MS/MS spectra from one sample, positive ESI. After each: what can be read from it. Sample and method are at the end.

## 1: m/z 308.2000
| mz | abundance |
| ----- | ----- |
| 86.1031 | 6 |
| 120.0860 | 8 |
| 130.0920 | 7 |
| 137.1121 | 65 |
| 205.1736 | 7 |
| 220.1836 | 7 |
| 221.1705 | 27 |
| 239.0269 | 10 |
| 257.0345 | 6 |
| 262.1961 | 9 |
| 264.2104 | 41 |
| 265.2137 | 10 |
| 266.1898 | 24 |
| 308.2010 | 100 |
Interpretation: Tentative composition C16H26N3O3+. This scan alone may not settle the call. Retention 149 s.

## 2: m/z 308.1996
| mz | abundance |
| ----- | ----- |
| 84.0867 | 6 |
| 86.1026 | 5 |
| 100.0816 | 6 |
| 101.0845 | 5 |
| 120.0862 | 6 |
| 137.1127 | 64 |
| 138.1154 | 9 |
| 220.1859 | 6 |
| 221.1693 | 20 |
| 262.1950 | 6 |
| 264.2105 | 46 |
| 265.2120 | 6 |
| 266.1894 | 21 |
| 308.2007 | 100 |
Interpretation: Tentative composition C16H26N3O3+. This scan alone may not settle the call. Retention 150 s.

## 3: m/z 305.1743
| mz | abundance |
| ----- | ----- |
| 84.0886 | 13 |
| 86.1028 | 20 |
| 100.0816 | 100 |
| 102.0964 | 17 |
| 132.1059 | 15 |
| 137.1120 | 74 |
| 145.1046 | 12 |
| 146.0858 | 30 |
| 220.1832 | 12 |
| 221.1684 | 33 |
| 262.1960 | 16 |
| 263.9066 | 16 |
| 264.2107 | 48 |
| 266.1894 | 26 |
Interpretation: Tentative composition C13H25N2O6+. This scan alone may not settle the call. Some main peaks are unassigned, so the spectrum may be mixed. Retention 152 s.

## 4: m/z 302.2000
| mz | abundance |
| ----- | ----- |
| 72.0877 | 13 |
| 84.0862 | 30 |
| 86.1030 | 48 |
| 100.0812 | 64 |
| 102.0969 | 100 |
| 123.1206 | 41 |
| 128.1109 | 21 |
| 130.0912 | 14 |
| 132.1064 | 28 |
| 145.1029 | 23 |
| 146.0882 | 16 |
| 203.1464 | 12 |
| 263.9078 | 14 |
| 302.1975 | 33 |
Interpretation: Tentative composition C15H28NO5+. This scan alone may not settle the call. Some main peaks are unassigned, so the spectrum may be mixed. Retention 152 s.

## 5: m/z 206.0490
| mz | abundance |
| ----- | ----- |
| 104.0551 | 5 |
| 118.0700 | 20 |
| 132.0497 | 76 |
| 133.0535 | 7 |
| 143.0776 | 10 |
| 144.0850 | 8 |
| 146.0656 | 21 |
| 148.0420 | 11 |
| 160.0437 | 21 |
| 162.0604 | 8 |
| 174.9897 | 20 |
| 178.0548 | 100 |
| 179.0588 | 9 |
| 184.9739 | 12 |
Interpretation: C7H12NO4S+; most likely C7H11NO4S as [M+H]+. No structure assigned. This scan alone may not settle the call. Retention 154 s.
Annotated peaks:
  m/z 178.0548 C6H12NO3S+ (CO lost)
  m/z 162.0604 C6H12NO2S+ (CO2 lost)
  m/z 160.0437 C6H10NO2S+ (CH2O2 lost)
  m/z 132.0497 C5H10NOS+ (C2H2O3 lost)
  m/z 118.0700 C5H12NS+ (C2O4 lost)

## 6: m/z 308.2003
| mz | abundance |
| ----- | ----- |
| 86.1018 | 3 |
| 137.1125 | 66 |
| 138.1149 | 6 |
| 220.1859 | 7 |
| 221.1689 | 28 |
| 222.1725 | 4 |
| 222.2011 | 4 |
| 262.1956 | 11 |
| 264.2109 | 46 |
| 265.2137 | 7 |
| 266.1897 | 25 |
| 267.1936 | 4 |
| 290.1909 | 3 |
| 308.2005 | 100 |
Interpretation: Tentative composition C16H26N3O3+. This scan alone may not settle the call. Retention 158 s.

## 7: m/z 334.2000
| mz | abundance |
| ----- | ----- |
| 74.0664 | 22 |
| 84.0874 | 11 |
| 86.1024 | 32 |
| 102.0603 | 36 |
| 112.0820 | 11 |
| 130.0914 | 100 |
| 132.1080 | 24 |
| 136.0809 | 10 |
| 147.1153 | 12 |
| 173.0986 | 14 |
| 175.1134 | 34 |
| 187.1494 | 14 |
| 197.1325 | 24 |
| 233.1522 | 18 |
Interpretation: Formula candidates: C16H33NO2PS+ (score 0.11, explains 69%). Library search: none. Retention 159 s.

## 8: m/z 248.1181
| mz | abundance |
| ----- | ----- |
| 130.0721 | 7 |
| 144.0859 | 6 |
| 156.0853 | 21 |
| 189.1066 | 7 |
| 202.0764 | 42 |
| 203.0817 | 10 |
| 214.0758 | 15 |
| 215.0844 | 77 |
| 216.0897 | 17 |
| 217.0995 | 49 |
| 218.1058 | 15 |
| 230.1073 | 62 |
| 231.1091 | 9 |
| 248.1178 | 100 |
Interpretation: Losses from the precursor: H2O to 230.1073, C2H6O to 202.0764. No confident formula. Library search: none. Retention 161 s.

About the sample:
Organism: Mus musculus
Instrument: impact
Study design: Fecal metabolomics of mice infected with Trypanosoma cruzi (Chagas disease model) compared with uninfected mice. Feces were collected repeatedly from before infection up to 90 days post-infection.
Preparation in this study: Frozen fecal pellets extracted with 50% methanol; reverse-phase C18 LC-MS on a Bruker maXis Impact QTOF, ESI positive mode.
Sample metadata: method: LC-MS C18 positive ESI, maXis Impact; health: healthy; extract: 50% methanol; infection phase: post; latitude and longitude as deposited: 32.84 N, 117.26 W; material: feces; time: day 35 post-infection; treatment: uninfected control
Repository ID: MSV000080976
